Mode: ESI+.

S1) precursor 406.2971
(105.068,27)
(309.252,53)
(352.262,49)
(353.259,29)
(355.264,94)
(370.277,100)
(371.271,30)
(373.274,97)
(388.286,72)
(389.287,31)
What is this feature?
C24H40NO4+; most likely C24H39NO4 as [M+H]+. No structure assigned. tR 1128 s.

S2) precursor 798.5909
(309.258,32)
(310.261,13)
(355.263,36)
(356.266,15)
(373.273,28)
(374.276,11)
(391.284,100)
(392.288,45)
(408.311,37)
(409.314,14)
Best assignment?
[2M+NH4]+ of C24H38O4; best candidate, uncertain: 3a,7k-chenodeoxy-cholic-acid, CC(CCC(=O)O)C1CCC2C3C(=O)CC4CC(O)CCC4(C)C3CCC12C. Likely class: Steroids and steroid derivatives. This ion alone may not settle the call. tR 1121 s.
Fragment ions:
- 309.258: C23H33+
- 355.263: C24H35O2+
- 373.273: C24H37O3+
- 391.284: C24H39O4+
- 408.311: C24H42NO4+

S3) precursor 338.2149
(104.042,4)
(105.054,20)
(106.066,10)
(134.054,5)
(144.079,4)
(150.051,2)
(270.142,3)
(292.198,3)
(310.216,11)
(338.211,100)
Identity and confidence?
Tentative composition C22H28NO2+. This ion alone may not settle the call. tR 1139 s.

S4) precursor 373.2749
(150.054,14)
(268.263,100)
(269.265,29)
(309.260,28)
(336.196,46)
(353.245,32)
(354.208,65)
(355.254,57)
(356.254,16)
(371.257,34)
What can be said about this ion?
The ion is C24H37O3+. This scan alone may not settle the call. Some main peaks are unassigned, so the spectrum may be mixed. tR 1122 s.

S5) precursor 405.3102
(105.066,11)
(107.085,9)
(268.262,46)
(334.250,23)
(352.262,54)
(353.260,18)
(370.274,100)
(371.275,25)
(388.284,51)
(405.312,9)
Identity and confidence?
Tentative composition C24H41N2O3+. This scan alone may not settle the call. tR 1143 s.
Fragment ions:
- 105.066: C3H9N2O2+
- 107.085: C8H11+
- 268.262: C17H34NO+
- 352.262: C24H34NO+ (2 H2O + NH3 lost)
- 353.260: C23H33N2O+ (CH8O2 lost)
- 370.274: C24H36NO2+ (H2O + NH3 lost)
- 388.284: C24H38NO3+ (NH3 lost)
- 405.312: precursor

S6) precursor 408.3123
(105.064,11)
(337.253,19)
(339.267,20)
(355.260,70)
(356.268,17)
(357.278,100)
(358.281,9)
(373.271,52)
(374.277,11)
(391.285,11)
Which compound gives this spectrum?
The ion is C24H42NO4+. Likely class: Steroids and steroid derivatives. tR 1099 s.
Fragment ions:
- 337.253: C24H33O+ (H9NO3 lost)
- 355.260: C24H35O2+ (2 H2O + NH3 lost)
- 373.271: C24H37O3+ (H2O + NH3 lost)
- 391.285: C24H39O4+ (NH3 lost)

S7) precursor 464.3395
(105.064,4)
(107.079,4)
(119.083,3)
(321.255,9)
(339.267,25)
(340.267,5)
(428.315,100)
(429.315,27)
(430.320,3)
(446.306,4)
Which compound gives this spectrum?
Likely CC(CCC(=O)NCCC(=O)O)C1CCC2C3CCC4CC(O)CCC4(C)C3CC(O)C12C or a close isomer (C27H45NO5, [M+H]+). Likely class: Steroids and steroid derivatives. tR 1095 s.
Fragment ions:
- 321.255: C24H33+
- 339.267: C24H35O+
- 428.315: C27H42NO3+ (2 H2O lost)

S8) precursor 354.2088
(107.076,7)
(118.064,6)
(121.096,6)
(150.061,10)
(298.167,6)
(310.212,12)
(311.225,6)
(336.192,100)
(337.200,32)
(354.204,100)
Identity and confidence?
Tentative composition C22H28NO3+. This ion alone may not settle the call. Some main peaks are unassigned, so the spectrum may be mixed. tR 1115 s.

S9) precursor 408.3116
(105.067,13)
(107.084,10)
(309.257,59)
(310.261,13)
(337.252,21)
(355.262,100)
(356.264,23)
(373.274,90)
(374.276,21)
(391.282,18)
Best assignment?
[M+NH4]+ of C24H38O4; best candidate, uncertain: 12-Ketolithocholic acid, CC(CCC(=O)O)C1CCC2C3CCC4CC(O)CCC4(C)C3CC(=O)C12C. Likely class: Steroids and steroid derivatives. tR 1122 s.
Possible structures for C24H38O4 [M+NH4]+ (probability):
- 12-Ketolithocholic acid, CC(CCC(=O)O)C1CCC2C3CCC4CC(O)CCC4(C)C3CC(=O)C12C: 0.56
- 7beta-Hydroxy-12-oxo-5beta-cholan-24-oic Acid, CC(CCC(=O)O)C1CCC2C3C(O)CC4CCCCC4(C)C3CC(=O)C12C: 0.07
- 3a,7k-chenodeoxy-cholic-acid, CC(CCC(=O)O)C1CCC2C3C(=O)CC4CC(O)CCC4(C)C3CCC12C: 0.06
- something else: 0.31
Fragment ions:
- 309.257: C23H33+ (CH9NO4 lost)
- 337.252: C24H33O+ (H9NO3 lost)
- 355.262: C24H35O2+ (2 H2O + NH3 lost)
- 373.274: C24H37O3+ (H2O + NH3 lost)
- 391.282: C24H39O4+ (NH3 lost)

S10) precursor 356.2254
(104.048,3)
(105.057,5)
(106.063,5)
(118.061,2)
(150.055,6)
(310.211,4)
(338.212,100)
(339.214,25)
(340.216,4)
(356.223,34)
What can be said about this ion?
Tentative composition C22H30NO3+. tR 1139 s.
Fragment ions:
- 150.055: C8H8NO2+
- 338.212: C22H28NO2+ (H2O lost)
- 356.223: precursor

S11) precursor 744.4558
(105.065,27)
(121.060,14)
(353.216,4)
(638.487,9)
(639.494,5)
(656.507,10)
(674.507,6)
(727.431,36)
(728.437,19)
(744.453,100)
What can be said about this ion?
Mass differences fit NH3 to 727.431. Small ions: 105.065 C3H9N2O2+. tR 1176 s.

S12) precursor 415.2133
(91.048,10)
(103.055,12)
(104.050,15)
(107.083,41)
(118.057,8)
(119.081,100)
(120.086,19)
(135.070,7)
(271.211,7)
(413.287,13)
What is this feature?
Tentative composition C22H32NaO6+. Some main peaks are unassigned, so the spectrum may be mixed. tR 1166 s.

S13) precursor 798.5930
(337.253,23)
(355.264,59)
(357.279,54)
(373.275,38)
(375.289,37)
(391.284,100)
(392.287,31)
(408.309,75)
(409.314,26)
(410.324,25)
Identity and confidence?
Tentative composition C48H80NO8+. This ion alone may not settle the call. tR 1098 s.
Fragment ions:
- 337.253: C24H33O+
- 355.264: C24H35O2+
- 357.279: C24H37O2+
- 373.275: C24H37O3+
- 375.289: C24H39O3+
- 391.284: C24H39O4+
- 408.309: C24H42NO4+
- 410.324: C24H44NO4+

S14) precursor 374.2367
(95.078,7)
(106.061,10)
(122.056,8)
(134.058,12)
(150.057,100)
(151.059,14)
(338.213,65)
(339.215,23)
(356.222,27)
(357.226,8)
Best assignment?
C22H32NO4+; most likely C22H31NO4 as [M+H]+. No structure assigned. tR 1138 s.
Fragment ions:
- 150.057: C8H8NO2+
- 338.213: C22H28NO2+ (2 H2O lost)
- 356.222: C22H30NO3+ (H2O lost)

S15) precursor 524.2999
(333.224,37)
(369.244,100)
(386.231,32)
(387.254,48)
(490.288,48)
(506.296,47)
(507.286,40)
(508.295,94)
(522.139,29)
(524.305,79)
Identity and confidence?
No annotation. tR 1134 s.

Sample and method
Organisms in the study include: Salinispora, Pseudomonas stutzeri, Pseudomonas plecoglossicida, Bacillus velezensis
Instrument: micrOTOF-Q II
Study design: Marine bacterial isolates were grown in A1 liquid medium and extracted with ethyl acetate for molecular networking. The runs cover different isolates plus a medium control.
Preparation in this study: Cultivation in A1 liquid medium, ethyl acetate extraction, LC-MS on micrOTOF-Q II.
Material: culture extract
Medium: A1 liquid medium
Extract: ethyl acetate
Study: Dataset Creation from GNPS Molcular Networking - LOTE03
